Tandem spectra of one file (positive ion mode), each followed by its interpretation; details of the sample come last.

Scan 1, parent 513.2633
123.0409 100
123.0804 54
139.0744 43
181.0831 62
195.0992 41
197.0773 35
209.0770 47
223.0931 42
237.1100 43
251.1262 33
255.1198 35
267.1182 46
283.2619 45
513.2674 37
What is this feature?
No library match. No confident formula. RT = 588 s

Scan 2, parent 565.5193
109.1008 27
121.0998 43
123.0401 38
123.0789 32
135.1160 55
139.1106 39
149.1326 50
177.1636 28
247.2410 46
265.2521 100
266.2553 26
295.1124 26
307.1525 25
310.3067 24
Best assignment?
Best ion formula, uncertain: C36H69O4+. RT = 537 s

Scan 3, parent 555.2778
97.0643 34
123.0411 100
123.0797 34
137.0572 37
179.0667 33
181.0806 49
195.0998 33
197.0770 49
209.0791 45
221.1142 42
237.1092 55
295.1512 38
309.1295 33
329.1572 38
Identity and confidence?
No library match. No confident formula. Low-mass fragments fit 97.0643 C6H9O+. RT = 553 s

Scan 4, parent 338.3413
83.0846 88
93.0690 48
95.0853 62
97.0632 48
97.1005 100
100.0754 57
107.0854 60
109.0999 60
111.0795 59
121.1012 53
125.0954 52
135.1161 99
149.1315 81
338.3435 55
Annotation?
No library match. Candidate ion formulas, none certain: C22H44NO+, score 0.85. Top candidate: [M+H]+ of C22H43NO. Assuming C22H44NO+: fragments: 149.1315 C11H17+, 135.1161 C10H15+, 125.0954 C8H13O+, 121.1012 C9H13+, 111.0795 C7H11O+, 109.0999 C8H13+, 107.0854 C8H11+, 100.0754 C5H10NO+, 97.1005 C7H13+, 97.0632 C6H9O+, 95.0853 C7H11+, 93.0690 C7H9+, 83.0846 C6H11+. RT = 579 s

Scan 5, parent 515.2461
123.0409 100
123.0795 30
137.0557 23
137.0947 24 C9H13O+
181.0837 47
183.0622 27
195.0993 48
197.0778 48
209.0772 32
237.1115 40
255.1199 38
256.2623 33
267.1224 44 C15H15N4O+
269.1326 31 C9H21N2O7+
Best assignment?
Best ion formula, uncertain: C21H35N6O9+. This spectrum alone may not be enough to confirm it. RT = 550 s

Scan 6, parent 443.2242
123.0415 100
123.0802 45
137.0577 35
165.0894 26 C10H13O2+
179.0673 38 C8H12NaO3+
179.1048 30 C11H15O2+
181.0830 71
183.0632 47 C9H11O4+
197.0785 49
223.0925 30 C10H16NaO4+
235.1316 32 C14H19O3+
237.1092 63 C11H18NaO4+
237.1470 27 C14H21O3+
255.1186 66
Identity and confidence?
Likely formula C20H36O9 ([M+Na]+, ion C20H36NaO9+). RT = 564 s

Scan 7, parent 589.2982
123.0406 8
123.0801 4
181.0836 4
195.0995 3
197.0769 4
255.1195 6
288.1486 3
299.1390 20 C20H17N3+•
300.1426 4
301.1545 100 C20H19N3+•
302.1587 16
313.1638 3
329.1568 10
587.4598 4
What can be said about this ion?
Best ion formula, uncertain: C33H41N4O6+. A better scan would help confirm this. RT = 568 s.
Possible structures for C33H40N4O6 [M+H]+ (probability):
CCC1=C(C)C(=Cc2[nH]c(Cc3[nH]c(C=C4NC(=O)C(CC)=C4C)c(C)c3CCC(=O)O)c(CCC(=O)O)c2C)NC1=O 16%
CCC1=C(C)C(=Cc2[nH]c(Cc3[nH]c(C=C4NC(=O)C(C)=C4CC)c(C)c3CCC(=O)O)c(CCC(=O)O)c2C)NC1=O 12%
CCC1=C(C)C(=O)N=C1Cc1[nH]c(Cc2[nH]c(CC3=NC(=O)C(C)=C3CC)c(C)c2CCC(=O)O)c(CCC(=O)O)c1C 4%
none of these 68%

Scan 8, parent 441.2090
109.0996 15 C8H13+
123.0423 39
123.0795 25
181.0827 27
183.0608 17 C7H12NaO4+
193.0845 21 C11H13O3+
197.0782 22
209.0798 18
235.1322 16 C14H19O3+
237.1087 18 C11H18NaO4+
237.1445 16 C12H22NaO3+
267.1183 14 C12H20NaO5+
295.1497 16 C14H24NaO5+
439.3312 100
What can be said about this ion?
Likely formula C20H34O9 ([M+Na]+, ion C20H34NaO9+). A better scan would help confirm this. RT = 549 s

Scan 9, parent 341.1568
95.0841 35 C7H11+
97.0644 26 C6H9O+
109.1000 24 C8H13+
113.0595 16 C6H9O2+
123.0409 17
123.0799 35
123.1152 23 C9H15+
137.0961 15 C9H13O+
181.0816 21
183.0612 35 C7H12NaO4+
193.0846 19
209.0777 100
339.1727 20
341.1556 20 C15H26NaO7+ precursor
What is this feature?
Best ion formula, uncertain: C15H26NaO7+. This spectrum alone may not be enough to confirm it. RT = 538 s

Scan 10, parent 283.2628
81.0690 40 C6H9+
83.0849 68 C6H11+
93.0685 61 C7H9+
95.0827 42
97.0643 71 C6H9O+
97.1002 38 C7H13+
105.0702 37
107.0851 100 C8H11+
109.1000 67 C8H13+
121.1010 80 C9H13+
123.0800 73
125.0958 32 C8H13O+
135.1158 80 C10H15+
137.0961 39 C9H13O+
Identity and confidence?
Likely formula C18H34O2 ([M+H]+, ion C18H35O2+). RT = 536 s

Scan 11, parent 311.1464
95.0842 39 C7H11+
97.0658 40
105.0701 34 C8H9+
109.1006 35 C8H13+
111.0796 40 C7H11O+
123.0408 43
123.0799 100
137.0939 38
137.1308 36 C10H17+
181.0825 90
183.0616 33 C7H12NaO4+
253.1402 29 C12H22NaO4+
309.1292 50
309.1648 58
Identity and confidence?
Best ion formula, uncertain: C14H24NaO6+. This spectrum alone may not be enough to confirm it. RT = 562 s

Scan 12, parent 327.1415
83.0855 37 C6H11+
93.0689 64 C7H9+
95.0848 73 C7H11+
97.0646 45 C6H9O+
97.1001 56 C7H13+
107.0849 63 C8H11+
109.1009 49 C8H13+
121.1005 91 C9H13+
135.1163 100 C10H15+
149.1318 65 C11H17+
163.1467 42 C12H19+
191.1788 39
247.2426 42
265.2529 42
What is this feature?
Best ion formula, uncertain: C14H24NaO7+. This spectrum alone may not be enough to confirm it. RT = 530 s

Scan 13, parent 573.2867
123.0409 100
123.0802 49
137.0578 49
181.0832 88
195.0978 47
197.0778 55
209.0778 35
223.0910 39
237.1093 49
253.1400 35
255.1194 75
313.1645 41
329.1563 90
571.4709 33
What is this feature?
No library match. No confident formula. RT = 560 s

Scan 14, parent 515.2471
123.0403 100
123.0793 34
137.0569 54
179.1052 28 C11H15O2+
181.0838 68
195.0974 33 C7H11N6O+
197.0778 58
209.0776 52
237.1085 31 C9H13N6O2+
255.1199 56
256.2625 35
283.2638 37
313.1594 28
512.4998 27
Identity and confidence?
Best ion formula, uncertain: C21H35N6O9+. This spectrum alone may not be enough to confirm it. RT = 581 s

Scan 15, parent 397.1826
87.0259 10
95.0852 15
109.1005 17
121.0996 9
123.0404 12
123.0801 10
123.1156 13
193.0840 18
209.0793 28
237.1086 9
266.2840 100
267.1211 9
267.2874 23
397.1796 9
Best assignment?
Best ion formula, uncertain: C18H30NaO8+. A better scan would help confirm this. Some main peaks are unassigned, so the spectrum may be mixed. RT = 548 s

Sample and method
Study organism: Homo sapiens
Mass spectrometer: maXis
Sample metadata: extract: ethanol; method: C18 RP-UHPLC, positive polarity, Bruker maXis Impact
Study: CIAO C18-LC-MS/MS Positive Polarity
Keywords: fecal, plasma, food
